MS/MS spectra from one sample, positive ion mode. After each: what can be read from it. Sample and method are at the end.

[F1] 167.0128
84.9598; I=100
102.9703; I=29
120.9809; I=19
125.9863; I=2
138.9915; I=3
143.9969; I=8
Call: Likely inorganic or metal-containing ion. tR 0.5 min.

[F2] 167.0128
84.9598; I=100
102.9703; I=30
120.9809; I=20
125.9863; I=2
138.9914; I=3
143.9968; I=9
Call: Likely inorganic or metal-containing ion. tR 0.6 min.

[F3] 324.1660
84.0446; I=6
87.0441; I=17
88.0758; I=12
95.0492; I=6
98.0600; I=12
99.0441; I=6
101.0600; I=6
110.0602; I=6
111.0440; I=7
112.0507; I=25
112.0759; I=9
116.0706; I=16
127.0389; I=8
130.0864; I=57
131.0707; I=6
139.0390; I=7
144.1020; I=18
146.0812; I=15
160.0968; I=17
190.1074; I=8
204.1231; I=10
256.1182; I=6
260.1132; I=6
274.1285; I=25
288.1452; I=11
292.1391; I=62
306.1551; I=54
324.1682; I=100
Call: Neutral losses: H2O to 306.1551, CH4O to 292.1391, 2 H2O to 288.1452, C6H12O6 to 144.1020. Formula candidates: C13H26NO8+ 0.59. If C13H26NO8+: main product ions: 306.1551 C13H24NO7+, 292.1391 C12H22NO7+, 288.1452 C13H22NO6+, 274.1285 C12H20NO6+, 260.1132 C11H18NO6+, 256.1182 C12H18NO5+, 204.1231 C9H18NO4+, 190.1074 C8H16NO4+, 160.0968 C7H14NO3+, 146.0812 C6H12NO3+, 144.1020 C7H14NO2+, 139.0390 C7H7O3+, 131.0707 C6H11O3+, 130.0864 C6H12NO2+, 127.0389 C6H7O3+, 116.0706 C5H10NO2+, 112.0759 C6H10NO+, 111.0440 C6H7O2+, 110.0602 C6H8NO+, 101.0600 C5H9O2+, 99.0441 C5H7O2+, 98.0600 C5H8NO+, 95.0492 C6H7O+, 88.0758 C4H10NO+, 87.0441 C4H7O2+, 84.0446 C4H6NO+. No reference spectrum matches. tR 0.7 min.

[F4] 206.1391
83.0494; I=4 = C5H7O+
84.0446; I=3 = C4H6NO+
84.0810; I=4 = C5H10N+
85.0286; I=4 = C4H5O2+
86.0601; I=3 = C4H8NO+
87.0441; I=8 = C4H7O2+
88.0758; I=15 = C4H10NO+
98.0601; I=15 = C5H8NO+
98.0965; I=2 = C6H12N+
99.0441; I=4 = C5H7O2+
100.0757; I=5 = C5H10NO+
111.0439; I=4 = C6H7O2+
112.0757; I=11 = C6H10NO+
113.0597; I=3 = C6H9O2+
114.0914; I=5 = C6H12NO+
116.0707; I=9 = C5H10NO2+
118.0862; I=6 = C5H12NO2+
126.0550; I=2 = C6H8NO2+
126.0914; I=4 = C7H12NO+
128.0707; I=5 = C6H10NO2+
132.1020; I=10 = C6H14NO2+
142.0864; I=9 = C7H12NO2+
156.1022; I=7 = C8H14NO2+
170.0815; I=4
174.1126; I=39 = C8H16NO3+
188.0920; I=3
188.1282; I=6 = C9H18NO3+
206.1388; I=100 = C9H20NO4+ precursor
Call: Tentatively 4-(dimethylamino)-2-methoxy-6-methyloxane-3,5-diol, COC1OC(C)C(O)C(N(C)C)C1O or a related isomer (C9H19NO4, [M+H]+). tR 0.7 min.
Possible structures for C9H19NO4 [M+H]+ (probability): 27% 4-(dimethylamino)-2-methoxy-6-methyloxane-3,5-diol, COC1OC(C)C(O)C(N(C)C)C1O; 73% not listed

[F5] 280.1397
97.0282; I=11 = C5H5O2+
104.0705; I=10 = C4H10NO2+
110.0597; I=12 = C6H8NO+
111.0436; I=17 = C6H7O2+
124.0755; I=11 = C7H10NO+
125.0597; I=10 = C7H9O2+
126.0546; I=12 = C6H8NO2+
127.0384; I=10 = C6H7O3+
132.1012; I=14 = C6H14NO2+
134.0594; I=17 = C8H8NO+
139.0383; I=14 = C7H7O3+
152.0701; I=20 = C8H10NO2+
160.0966; I=11 = C7H14NO3+
166.0857; I=11 = C9H12NO2+
168.0650; I=13 = C8H10NO3+
170.0801; I=17
194.0803; I=16 = C10H12NO3+
198.0760; I=12 = C9H12NO4+
212.0917; I=32 = C10H14NO4+
219.0579; I=31
220.0608; I=64
226.1071; I=11 = C11H16NO4+
230.1022; I=46 = C10H16NO5+
234.1123; I=11
244.1173; I=31 = C11H18NO5+
248.1131; I=86 = C10H18NO6+
262.1279; I=100 = C11H20NO6+
262.1527; I=11
Call: Ion C11H22NO7+, likely [M+H]+ of C11H21NO7; structure open. tR 0.7 min.

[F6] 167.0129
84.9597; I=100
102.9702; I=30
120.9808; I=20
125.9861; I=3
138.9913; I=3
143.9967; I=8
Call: Likely inorganic or metal-containing ion. tR 0.7 min.

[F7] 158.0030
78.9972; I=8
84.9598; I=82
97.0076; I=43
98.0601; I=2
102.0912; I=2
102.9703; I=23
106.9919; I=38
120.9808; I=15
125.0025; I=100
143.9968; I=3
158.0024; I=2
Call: Likely calcium adduct ion: CaC6H4N3+. tR 0.8 min.

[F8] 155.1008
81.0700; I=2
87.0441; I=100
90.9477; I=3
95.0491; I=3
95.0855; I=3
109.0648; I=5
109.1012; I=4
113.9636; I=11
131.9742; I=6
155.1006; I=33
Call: No formula scored well. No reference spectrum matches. tR 0.8 min.

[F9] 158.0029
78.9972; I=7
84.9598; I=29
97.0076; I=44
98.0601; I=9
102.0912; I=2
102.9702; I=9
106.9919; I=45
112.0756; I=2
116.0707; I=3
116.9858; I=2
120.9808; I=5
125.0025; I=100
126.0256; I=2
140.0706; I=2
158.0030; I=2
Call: Likely calcium adduct ion: CaC6H4N3+. tR 0.9 min.

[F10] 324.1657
84.0446; I=4 = C4H6NO+
87.0441; I=12 = C4H7O2+
88.0757; I=13 = C4H10NO+
94.0653; I=4 = C6H8N+
95.0491; I=7 = C6H7O+
98.0601; I=11 = C5H8NO+
99.0443; I=4 = C5H7O2+
101.0599; I=4 = C5H9O2+
112.0506; I=17
112.0757; I=7 = C6H10NO+
113.0599; I=5 = C6H9O2+
116.0704; I=10 = C5H10NO2+
118.0861; I=5 = C5H12NO2+
123.0442; I=4 = C7H7O2+
130.0863; I=40 = C6H12NO2+
131.0705; I=4 = C6H11O3+
139.0392; I=4 = C7H7O3+
144.1020; I=16 = C7H14NO2+
146.0812; I=6 = C6H12NO3+
160.0968; I=15 = C7H14NO3+
172.0972; I=4 = C8H14NO3+
204.1233; I=8 = C9H18NO4+
256.1178; I=7 = C12H18NO5+
274.1284; I=16 = C12H20NO6+
288.1434; I=14 = C13H22NO6+
292.1389; I=22 = C12H22NO7+
306.1547; I=62 = C13H24NO7+
324.1662; I=100 = C13H26NO8+ precursor
Call: The ion is C13H26NO8+. This scan alone may not settle the call. tR 0.9 min.

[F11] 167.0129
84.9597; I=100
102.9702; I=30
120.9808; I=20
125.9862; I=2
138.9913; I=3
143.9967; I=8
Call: Likely inorganic or metal-containing ion. tR 0.9 min.

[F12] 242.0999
96.0806; I=1
139.1271; I=1
140.0799; I=1
171.8720; I=1
192.0632; I=1
201.0732; I=28 = C7H14NaO5+
208.2458; I=1
210.0733; I=3 = C8H13NNaO4+
224.0902; I=2 = C9H15NNaO4+
224.1286; I=1
242.0995; I=100 = C9H17NNaO5+ precursor
Call: Ion C9H17NNaO5+, likely [M+Na]+ of C9H17NO5; structure open. This scan alone may not settle the call. tR 1.0 min.

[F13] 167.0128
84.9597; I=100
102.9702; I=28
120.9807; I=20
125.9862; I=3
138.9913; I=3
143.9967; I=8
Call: Likely inorganic or metal-containing ion. tR 1.0 min.

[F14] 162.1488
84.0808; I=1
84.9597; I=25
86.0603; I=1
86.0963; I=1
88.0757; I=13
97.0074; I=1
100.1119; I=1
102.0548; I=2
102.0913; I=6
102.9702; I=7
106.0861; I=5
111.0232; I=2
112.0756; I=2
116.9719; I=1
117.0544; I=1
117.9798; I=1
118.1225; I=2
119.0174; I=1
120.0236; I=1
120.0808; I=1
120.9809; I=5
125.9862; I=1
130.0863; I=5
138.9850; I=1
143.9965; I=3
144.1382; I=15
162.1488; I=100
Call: Ion C8H20NO2+, likely [M+H]+ of C8H19NO2; structure open. tR 1.0 min.

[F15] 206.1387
84.0445; I=11 = C4H6NO+
84.0809; I=12 = C5H10N+
86.0600; I=14 = C4H8NO+
88.0758; I=22 = C4H10NO+
96.0442; I=10 = C5H6NO+
97.0284; I=23 = C5H5O2+
97.0649; I=15 = C6H9O+
98.0601; I=52 = C5H8NO+
99.0440; I=45 = C5H7O2+
100.0757; I=12 = C5H10NO+
101.0597; I=8 = C5H9O2+
102.0550; I=8 = C4H8NO2+
112.0757; I=41 = C6H10NO+
113.0596; I=20 = C6H9O2+
114.0550; I=90
114.0914; I=9 = C6H12NO+
116.0707; I=10 = C5H10NO2+
118.0862; I=82 = C5H12NO2+
126.0550; I=19 = C6H8NO2+
132.1017; I=14 = C6H14NO2+
141.9777; I=11
142.0859; I=21 = C7H12NO2+
156.0655; I=100
156.1017; I=13 = C8H14NO2+
174.0767; I=11
174.1124; I=88 = C8H16NO3+
183.0069; I=12
206.1386; I=90 = C9H20NO4+ precursor
Call: The ion is C9H20NO4+. tR 1.0 min.

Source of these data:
Source given for the study: environmental samples
Acquired on: Q Exactive
Study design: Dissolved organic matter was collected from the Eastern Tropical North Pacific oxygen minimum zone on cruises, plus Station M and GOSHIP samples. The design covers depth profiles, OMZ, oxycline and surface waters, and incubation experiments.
Extract: solid phase extraction (PPL), methanol
Method: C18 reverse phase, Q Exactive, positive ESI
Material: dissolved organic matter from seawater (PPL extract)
Title: Lab ETNP 2017 and 2018
